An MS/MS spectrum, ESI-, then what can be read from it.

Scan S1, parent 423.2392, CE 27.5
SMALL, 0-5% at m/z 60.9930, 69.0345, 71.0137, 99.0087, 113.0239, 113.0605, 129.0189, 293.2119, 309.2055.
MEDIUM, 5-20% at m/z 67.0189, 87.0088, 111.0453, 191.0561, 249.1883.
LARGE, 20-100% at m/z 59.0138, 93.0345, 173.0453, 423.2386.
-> Best ion formula, uncertain: C23H35O7-. (p = 0.68).
Fragment ions: 59.0138 C2H3O2-; 67.0189 C4H3O-; 87.0088 C3H3O3-; 93.0345 C6H5O-; 111.0453 C6H7O2-; 113.0605 C6H9O2-; 173.0453 C7H9O5-; 191.0561 C7H11O6-; 293.2119 C18H29O3-; 423.2386 C23H35O7- (precursor)

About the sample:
Species named by the depositors: Coptis chinensis
Mass spectrometer: Q Exactive
Dataset: Reference metabolome of Coptis chinensis, several tissues, redundant spectra removed
